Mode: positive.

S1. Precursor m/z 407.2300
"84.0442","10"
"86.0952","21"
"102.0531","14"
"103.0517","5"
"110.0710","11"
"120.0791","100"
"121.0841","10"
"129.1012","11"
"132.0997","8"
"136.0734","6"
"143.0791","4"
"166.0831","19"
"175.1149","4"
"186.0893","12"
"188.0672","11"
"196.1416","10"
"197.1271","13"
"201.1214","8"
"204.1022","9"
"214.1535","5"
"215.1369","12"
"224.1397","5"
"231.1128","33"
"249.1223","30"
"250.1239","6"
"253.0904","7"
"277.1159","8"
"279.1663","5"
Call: Tentatively Gln-Leu-Phe, CC(C)CC(NC(=O)C(N)CCC(N)=O)C(=O)NC(Cc1ccccc1)C(=O)O or a related isomer (C20H30N4O5, [M+H]+). Likely class: Polypeptides. RT = 3.3 min.
Fragment ions: m/z 279.1663 C15H23N2O3+ | m/z 277.1159 C14H17N2O4+ | m/z 253.0904 C10H13N4O4+ | m/z 231.1128 C18H15+ | m/z 224.1397 C16H18N+ | m/z 215.1369 C10H19N2O3+ | m/z 214.1535 C10H20N3O2+ | m/z 201.1214 C9H17N2O3+ | m/z 197.1271 C10H17N2O2+ | m/z 196.1416 C10H18N3O+ | m/z 186.0893 C12H12NO+ | m/z 143.0791 C6H11N2O2+ | m/z 136.0734 C8H10NO+ | m/z 132.0997 C6H14NO2+ | m/z 129.1012 C6H13N2O+ | m/z 120.0791 C8H10N+ | m/z 110.0710 C5H8N3+ | m/z 103.0517 C8H7+ | m/z 102.0531 C4H8NO2+ | m/z 86.0952 C5H12N+ | m/z 84.0442 C4H6NO+

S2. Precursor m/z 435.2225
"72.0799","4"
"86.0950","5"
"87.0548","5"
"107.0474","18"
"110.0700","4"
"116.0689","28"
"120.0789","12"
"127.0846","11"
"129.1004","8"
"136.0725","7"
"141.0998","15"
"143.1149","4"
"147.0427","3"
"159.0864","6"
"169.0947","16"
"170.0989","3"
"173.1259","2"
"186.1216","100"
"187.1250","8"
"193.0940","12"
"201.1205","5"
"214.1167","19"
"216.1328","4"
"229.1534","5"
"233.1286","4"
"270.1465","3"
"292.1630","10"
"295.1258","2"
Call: Tentative composition C21H31N4O6+. This ion alone may not settle the call. RT = 3.3 min.
Fragment ions: m/z 292.1630 C15H22N3O3+ | m/z 229.1534 C11H21N2O3+ | m/z 214.1167 C9H16N3O3+ | m/z 201.1205 C9H17N2O3+ | m/z 193.0940 C10H13N2O2+ | m/z 186.1216 C8H16N3O2+ | m/z 169.0947 C8H13N2O2+ | m/z 159.0864 C5H11N4O2+ | m/z 143.1149 C7H15N2O+ | m/z 141.0998 C7H13N2O+ | m/z 129.1004 C6H13N2O+ | m/z 127.0846 C6H11N2O+ | m/z 120.0789 C8H10N+ | m/z 116.0689 C5H10NO2+ | m/z 110.0700 C5H8N3+ | m/z 107.0474 C7H7O+ | m/z 87.0548 C3H7N2O+ | m/z 86.0950 C5H12N+ | m/z 72.0799 C4H10N+

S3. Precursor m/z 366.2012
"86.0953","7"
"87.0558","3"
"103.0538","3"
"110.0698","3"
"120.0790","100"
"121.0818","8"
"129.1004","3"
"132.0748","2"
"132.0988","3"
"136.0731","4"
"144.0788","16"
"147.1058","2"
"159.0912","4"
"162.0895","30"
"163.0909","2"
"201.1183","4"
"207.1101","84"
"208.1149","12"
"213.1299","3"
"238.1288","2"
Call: C18H28N3O5+; most likely C18H27N3O5 as [M+H]+. No structure assigned. Likely class: Polypeptides. RT = 3.3 min.
Fragment ions: m/z 207.1101 C11H15N2O2+ | m/z 162.0895 C10H12NO+ | m/z 144.0788 C10H10N+ | m/z 136.0731 C8H10NO+ | m/z 120.0790 C8H10N+ | m/z 86.0953 C5H12N+
Ranked candidates for C18H27N3O5 [M+H]+: Ser-Phe-Leu, CC(C)CC(NC(=O)C(Cc1ccccc1)NC(=O)C(N)CO)C(=O)O, p=23% | Ser-Phe-Ile, CCC(C)C(NC(=O)C(Cc1ccccc1)NC(=O)C(N)CO)C(=O)O, p=15% | not listed, p=62%

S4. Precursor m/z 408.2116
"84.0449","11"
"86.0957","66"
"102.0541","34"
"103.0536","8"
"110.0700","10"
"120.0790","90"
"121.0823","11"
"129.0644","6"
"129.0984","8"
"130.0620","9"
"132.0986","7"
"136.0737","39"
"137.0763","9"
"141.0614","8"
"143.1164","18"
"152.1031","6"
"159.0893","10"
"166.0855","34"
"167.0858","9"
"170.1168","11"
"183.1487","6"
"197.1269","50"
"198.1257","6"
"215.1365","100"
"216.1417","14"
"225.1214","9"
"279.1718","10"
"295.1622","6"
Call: Tentatively Glu-Leu-Phe, CC(C)CC(NC(=O)C(N)CCC(=O)O)C(=O)NC(Cc1ccccc1)C(=O)O or a related isomer (C20H29N3O6, [M+H]+). Likely class: Polypeptides. RT = 3.3 min.
Fragment ions: m/z 295.1622 C15H23N2O4+ | m/z 225.1214 C11H17N2O3+ | m/z 215.1365 C10H19N2O3+ | m/z 198.1257 C14H16N+ | m/z 197.1269 C10H17N2O2+ | m/z 183.1487 C10H19N2O+ | m/z 170.1168 C9H16NO2+ | m/z 166.0855 C9H12NO2+ | m/z 159.0893 C10H11N2+ | m/z 143.1164 C7H15N2O+ | m/z 136.0737 C8H10NO+ | m/z 129.0644 C5H9N2O2+ | m/z 120.0790 C8H10N+ | m/z 110.0700 C5H8N3+ | m/z 103.0536 C8H7+ | m/z 102.0541 C4H8NO2+ | m/z 86.0957 C5H12N+ | m/z 84.0449 C4H6NO+
Ranked candidates for C20H29N3O6 [M+H]+: Glu-Leu-Phe, CC(C)CC(NC(=O)C(N)CCC(=O)O)C(=O)NC(Cc1ccccc1)C(=O)O, p=58% | Glu-Ile-Phe, CCC(C)C(NC(=O)C(N)CCC(=O)O)C(=O)NC(Cc1ccccc1)C(=O)O, p=9% | not listed, p=33%

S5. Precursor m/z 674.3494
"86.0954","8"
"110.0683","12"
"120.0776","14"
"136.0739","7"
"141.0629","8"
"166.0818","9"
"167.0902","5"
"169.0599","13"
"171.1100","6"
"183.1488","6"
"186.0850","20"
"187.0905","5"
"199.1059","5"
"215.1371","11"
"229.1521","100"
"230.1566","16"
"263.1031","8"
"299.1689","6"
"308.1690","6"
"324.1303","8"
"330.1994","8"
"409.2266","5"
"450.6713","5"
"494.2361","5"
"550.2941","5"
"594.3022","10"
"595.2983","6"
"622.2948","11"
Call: Tentative composition C32H48N7O9+. This ion alone may not settle the call. RT = 3.4 min.
Fragment ions: m/z 622.2948 C31H40N7O7+ | m/z 595.2983 C27H43N6O9+ | m/z 324.1303 C18H18N3O3+ | m/z 229.1521 C11H21N2O3+ | m/z 215.1371 C10H19N2O3+ | m/z 199.1059 C9H15N2O3+ | m/z 186.0850 C7H12N3O3+ | m/z 183.1488 C10H19N2O+ | m/z 171.1100 C8H15N2O2+ | m/z 169.0599 C7H9N2O3+ | m/z 136.0739 C8H10NO+ | m/z 86.0954 C5H12N+

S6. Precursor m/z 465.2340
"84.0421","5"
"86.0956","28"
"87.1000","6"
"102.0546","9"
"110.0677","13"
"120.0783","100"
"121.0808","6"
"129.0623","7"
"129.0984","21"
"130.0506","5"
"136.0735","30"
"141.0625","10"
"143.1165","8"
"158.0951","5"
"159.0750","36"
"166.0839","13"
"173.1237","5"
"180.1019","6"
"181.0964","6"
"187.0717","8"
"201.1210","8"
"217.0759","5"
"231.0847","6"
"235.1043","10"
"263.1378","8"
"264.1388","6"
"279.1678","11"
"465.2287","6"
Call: C22H33N4O7+; most likely C22H32N4O7 as [M+H]+. No structure assigned. RT = 3.4 min.
Fragment ions: m/z 465.2287 C22H33N4O7+ precursor | m/z 279.1678 C15H23N2O3+ | m/z 235.1043 C12H15N2O3+ | m/z 201.1210 C9H17N2O3+ | m/z 181.0964 C9H13N2O2+ | m/z 166.0839 C9H12NO2+ | m/z 159.0750 C6H11N2O3+ | m/z 158.0951 C11H12N+ | m/z 143.1165 C7H15N2O+ | m/z 136.0735 C8H10NO+ | m/z 120.0783 C8H10N+ | m/z 102.0546 C4H8NO2+ | m/z 86.0956 C5H12N+

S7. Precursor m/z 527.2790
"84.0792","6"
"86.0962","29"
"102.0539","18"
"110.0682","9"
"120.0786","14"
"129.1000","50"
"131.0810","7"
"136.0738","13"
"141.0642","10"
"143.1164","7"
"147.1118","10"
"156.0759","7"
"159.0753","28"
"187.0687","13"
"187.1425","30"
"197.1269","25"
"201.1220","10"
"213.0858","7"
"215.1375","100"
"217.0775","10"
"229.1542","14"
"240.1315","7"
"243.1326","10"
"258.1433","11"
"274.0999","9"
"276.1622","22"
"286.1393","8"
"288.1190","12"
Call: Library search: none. No confident formula. Low-mass fragments fit 102.0539 C4H8NO2+, 86.0962 C5H12N+, 84.0792 C5H10N+. Often a marker: 86.0962 (leucine or isoleucine immonium); isomers are possible. RT = 3.4 min

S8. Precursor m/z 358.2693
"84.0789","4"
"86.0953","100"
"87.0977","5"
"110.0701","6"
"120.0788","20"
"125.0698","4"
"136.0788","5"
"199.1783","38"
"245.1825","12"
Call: C18H36N3O4+; most likely C18H35N3O4 as [M+H]+. No structure assigned. RT = 3.4 min.
Fragment ions: m/z 245.1825 C12H25N2O3+ | m/z 199.1783 C11H23N2O+ | m/z 125.0698 C6H9N2O+ | m/z 120.0788 C8H10N+ | m/z 110.0701 C5H8N3+ | m/z 86.0953 C5H12N+ | m/z 84.0789 C5H10N+
Ranked candidates for C18H35N3O4 [M+H]+: Leu-leu-leu, CC(C)CC(N)C(=O)NC(CC(C)C)C(=O)NC(CC(C)C)C(=O)O, p=15% | Ile-Ile-Ile, CCC(C)C(N)C(=O)NC(C(=O)NC(C(=O)O)C(C)CC)C(C)CC, p=4% | not listed, p=81%

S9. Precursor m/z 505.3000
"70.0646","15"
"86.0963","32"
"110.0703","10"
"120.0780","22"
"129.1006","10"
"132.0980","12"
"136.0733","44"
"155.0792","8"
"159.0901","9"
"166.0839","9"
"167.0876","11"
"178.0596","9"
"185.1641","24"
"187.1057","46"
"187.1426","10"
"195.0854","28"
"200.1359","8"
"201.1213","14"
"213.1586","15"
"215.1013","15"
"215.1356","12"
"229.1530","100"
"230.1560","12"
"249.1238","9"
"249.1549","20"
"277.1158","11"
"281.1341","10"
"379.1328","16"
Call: C26H41N4O6+; most likely C26H40N4O6 as [M+H]+. No structure assigned. A better scan would help confirm this. RT = 3.4 min.
Fragment ions: m/z 281.1341 C15H21O5+ | m/z 277.1158 C14H17N2O4+ | m/z 249.1238 C18H17O+ | m/z 229.1530 C11H21N2O3+ | m/z 215.1356 C10H19N2O3+ | m/z 215.1013 C9H15N2O4+ | m/z 213.1586 C11H21N2O2+ | m/z 201.1213 C9H17N2O3+ | m/z 200.1359 C9H18N3O2+ | m/z 187.1426 C9H19N2O2+ | m/z 187.1057 C8H15N2O3+ | m/z 185.1641 C10H21N2O+ | m/z 178.0596 C8H8N3O2+ | m/z 166.0839 C9H12NO2+ | m/z 159.0901 C10H11N2+ | m/z 155.0792 C7H11N2O2+ | m/z 136.0733 C8H10NO+ | m/z 129.1006 C6H13N2O+ | m/z 120.0780 C8H10N+ | m/z 110.0703 C5H8N3+ | m/z 86.0963 C5H12N+ | m/z 70.0646 C4H8N+

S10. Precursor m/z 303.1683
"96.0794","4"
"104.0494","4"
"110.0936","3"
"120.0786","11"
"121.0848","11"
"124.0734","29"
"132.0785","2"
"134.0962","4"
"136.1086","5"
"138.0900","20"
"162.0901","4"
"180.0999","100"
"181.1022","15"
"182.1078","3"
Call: Tentative composition C17H23N2O3+. RT = 3.5 min.
Fragment ions: m/z 180.0999 C10H14NO2+ | m/z 162.0901 C10H12NO+ | m/z 138.0900 C8H12NO+ | m/z 124.0734 C7H10NO+ | m/z 121.0848 C5H13O3+ | m/z 120.0786 C8H10N+ | m/z 96.0794 C6H10N+

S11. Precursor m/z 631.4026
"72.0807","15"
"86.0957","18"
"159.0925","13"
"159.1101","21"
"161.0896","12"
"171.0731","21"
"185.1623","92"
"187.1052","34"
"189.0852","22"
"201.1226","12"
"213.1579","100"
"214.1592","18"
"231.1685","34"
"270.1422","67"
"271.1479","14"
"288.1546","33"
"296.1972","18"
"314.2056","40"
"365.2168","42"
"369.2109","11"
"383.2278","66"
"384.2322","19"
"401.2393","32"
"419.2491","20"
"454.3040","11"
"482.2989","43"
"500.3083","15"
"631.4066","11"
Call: Tentatively CC(C)CC(N)C(=O)NC(C(=O)NC(C(=O)NC(C(=O)NC(CO)C(=O)NC(CC(C)C)C(=O)O)C(C)C)C(C)O)C(C)C or a related isomer (C29H54N6O9, [M+H]+). RT = 3.5 min.
Fragment ions: m/z 500.3083 C28H42N3O5+ | m/z 419.2491 C18H35N4O7+ | m/z 401.2393 C18H33N4O6+ | m/z 383.2278 C18H31N4O5+ | m/z 296.1972 C20H26NO+ | m/z 270.1422 C12H20N3O4+ | m/z 231.1685 C11H23N2O3+ | m/z 213.1579 C11H21N2O2+ | m/z 201.1226 C9H17N2O3+ | m/z 187.1052 C8H15N2O3+ | m/z 185.1623 C10H21N2O+ | m/z 161.0896 C6H13N2O3+ | m/z 159.1101 C7H15N2O2+ | m/z 86.0957 C5H12N+ | m/z 72.0807 C4H10N+

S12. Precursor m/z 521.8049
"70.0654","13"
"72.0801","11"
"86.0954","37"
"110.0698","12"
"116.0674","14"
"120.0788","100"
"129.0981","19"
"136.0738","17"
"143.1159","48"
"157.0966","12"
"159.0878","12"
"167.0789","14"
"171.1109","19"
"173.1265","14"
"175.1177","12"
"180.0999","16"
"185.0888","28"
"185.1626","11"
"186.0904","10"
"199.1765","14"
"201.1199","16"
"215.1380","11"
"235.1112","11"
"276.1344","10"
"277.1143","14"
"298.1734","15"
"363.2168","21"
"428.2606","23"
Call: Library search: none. No confident formula. Low-mass fragments fit 86.0954 C5H12N+, 72.0801 C4H10N+, 70.0654 C4H8N+. Often a marker: 86.0954 (leucine or isoleucine immonium); isomers are possible. RT = 3.6 min

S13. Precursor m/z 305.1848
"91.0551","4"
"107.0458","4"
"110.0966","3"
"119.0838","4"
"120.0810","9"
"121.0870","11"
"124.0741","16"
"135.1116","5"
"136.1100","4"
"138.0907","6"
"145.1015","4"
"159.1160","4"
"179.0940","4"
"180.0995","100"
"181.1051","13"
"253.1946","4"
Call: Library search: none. Formula candidates: C17H25N2O3+ 0.67. Top candidate: [M+H]+ of C17H24N2O3. If C17H25N2O3+: main product ions: 180.0995 C10H14NO2+, 159.1160 C12H15+, 138.0907 C8H12NO+, 135.1116 C5H15N2O2+, 124.0741 C7H10NO+, 120.0810 C8H10N+. RT = 3.6 min

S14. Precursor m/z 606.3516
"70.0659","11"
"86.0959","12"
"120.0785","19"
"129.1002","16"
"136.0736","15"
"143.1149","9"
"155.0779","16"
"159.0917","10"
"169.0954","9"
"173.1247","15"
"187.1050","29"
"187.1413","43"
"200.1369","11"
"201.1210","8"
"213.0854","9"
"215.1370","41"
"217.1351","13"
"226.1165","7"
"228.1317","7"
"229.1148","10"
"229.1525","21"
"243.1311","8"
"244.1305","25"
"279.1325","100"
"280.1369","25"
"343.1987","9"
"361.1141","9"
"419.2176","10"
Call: C30H48N5O8+; most likely C30H47N5O8 as [M+H]+. No structure assigned. A better scan would help confirm this. RT = 3.6 min.
Fragment ions: m/z 419.2176 C27H31O4+ | m/z 343.1987 C20H27N2O3+ | m/z 244.1305 C15H18NO2+ | m/z 243.1311 C11H19N2O4+ | m/z 229.1525 C11H21N2O3+ | m/z 229.1148 C10H17N2O4+ | m/z 228.1317 C10H18N3O3+ | m/z 226.1165 C10H16N3O3+ | m/z 215.1370 C10H19N2O3+ | m/z 213.0854 C9H13N2O4+ | m/z 201.1210 C9H17N2O3+ | m/z 200.1369 C9H18N3O2+ | m/z 187.1413 C9H19N2O2+ | m/z 187.1050 C8H15N2O3+ | m/z 169.0954 C8H13N2O2+ | m/z 136.0736 C8H10NO+ | m/z 129.1002 C6H13N2O+ | m/z 120.0785 C8H10N+ | m/z 86.0959 C5H12N+ | m/z 70.0659 C4H8N+

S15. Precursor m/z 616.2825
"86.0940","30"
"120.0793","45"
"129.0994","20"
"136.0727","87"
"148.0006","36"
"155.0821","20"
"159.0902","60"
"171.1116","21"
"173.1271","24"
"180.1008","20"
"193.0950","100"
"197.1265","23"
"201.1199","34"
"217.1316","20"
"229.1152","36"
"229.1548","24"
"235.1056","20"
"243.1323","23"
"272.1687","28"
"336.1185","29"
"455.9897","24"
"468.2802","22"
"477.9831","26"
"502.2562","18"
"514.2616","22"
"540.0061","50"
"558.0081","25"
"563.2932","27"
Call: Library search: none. No confident formula. Low-mass fragments fit 86.0940 C5H12N+. Often a marker: 86.0940 (leucine or isoleucine immonium); isomers are possible. RT = 3.6 min

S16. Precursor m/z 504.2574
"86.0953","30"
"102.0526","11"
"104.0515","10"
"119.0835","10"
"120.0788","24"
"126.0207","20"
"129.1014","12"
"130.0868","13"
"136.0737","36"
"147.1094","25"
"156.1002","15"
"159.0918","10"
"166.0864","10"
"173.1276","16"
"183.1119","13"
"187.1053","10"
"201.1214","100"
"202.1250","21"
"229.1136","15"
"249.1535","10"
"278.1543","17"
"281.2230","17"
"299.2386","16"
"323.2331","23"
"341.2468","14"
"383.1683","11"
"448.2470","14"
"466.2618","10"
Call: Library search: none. No confident formula. Low-mass fragments fit 102.0526 C4H8NO2+, 86.0953 C5H12N+. Often a marker: 86.0953 (leucine or isoleucine immonium); isomers are possible. RT = 3.6 min

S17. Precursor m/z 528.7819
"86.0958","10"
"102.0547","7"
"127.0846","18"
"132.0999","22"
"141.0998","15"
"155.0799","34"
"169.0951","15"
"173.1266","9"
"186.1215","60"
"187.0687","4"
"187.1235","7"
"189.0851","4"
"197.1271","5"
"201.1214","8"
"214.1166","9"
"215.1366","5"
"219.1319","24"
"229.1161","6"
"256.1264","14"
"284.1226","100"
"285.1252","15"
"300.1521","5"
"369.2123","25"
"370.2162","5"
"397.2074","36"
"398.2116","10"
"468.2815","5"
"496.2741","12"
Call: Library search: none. No confident formula. Low-mass fragments fit 102.0547 C4H8NO2+, 86.0958 C5H12N+. RT = 3.7 min

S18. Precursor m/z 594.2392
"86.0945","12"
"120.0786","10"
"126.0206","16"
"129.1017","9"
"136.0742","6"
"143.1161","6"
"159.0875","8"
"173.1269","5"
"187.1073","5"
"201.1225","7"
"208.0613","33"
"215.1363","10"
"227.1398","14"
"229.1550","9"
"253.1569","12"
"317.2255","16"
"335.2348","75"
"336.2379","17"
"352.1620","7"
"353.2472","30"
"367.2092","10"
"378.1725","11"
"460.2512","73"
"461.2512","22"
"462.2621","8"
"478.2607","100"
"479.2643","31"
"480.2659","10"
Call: C26H44NO10S2+; most likely C26H43NO10S2 as [M+H]+. No structure assigned. Likely class: Steroids and steroid derivatives. RT = 3.8 min.
Fragment ions: m/z 461.2512 C23H41O7S+ | m/z 229.1550 C16H21O+ | m/z 227.1398 C16H19O+ | m/z 208.0613 C7H14NO4S+ | m/z 136.0742 C8H10NO+ | m/z 126.0206 C2H8NO3S+ | m/z 120.0786 C8H10N+ | m/z 86.0945 C5H12N+
Ranked candidates for C26H43NO10S2 [M+H]+: CC(CCC(=O)NCCS(=O)(=O)O)C1CCC2C3C(=O)CC4CC(OS(=O)(=O)O)CCC4(C)C3CC(O)C12C (in silico), p=4% | CC(CCC(=O)NCCS(=O)(=O)O)C1CCC2C3C(OS(=O)(=O)O)CC4CC(=O)CCC4(C)C3CC(O)C12C (in silico), p=3% | CC(CCC(=O)NCCS(=O)(=O)O)C1CCC2C3C(O)CC4CC(=O)CCC4(C)C3CC(OS(=O)(=O)O)C12C (in silico), p=3% | not listed, p=90%

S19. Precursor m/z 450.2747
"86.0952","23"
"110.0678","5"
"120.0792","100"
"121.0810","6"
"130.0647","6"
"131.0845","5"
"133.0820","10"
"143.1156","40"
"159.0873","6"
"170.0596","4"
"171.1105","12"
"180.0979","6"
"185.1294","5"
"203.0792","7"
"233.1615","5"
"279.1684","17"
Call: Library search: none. No confident formula. Low-mass fragments fit 131.0845 C10H11+, 86.0952 C5H12N+. Often a marker: 86.0952 (leucine or isoleucine immonium); isomers are possible. RT = 3.8 min

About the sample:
Source: Mus musculus
Instrument: impact
Run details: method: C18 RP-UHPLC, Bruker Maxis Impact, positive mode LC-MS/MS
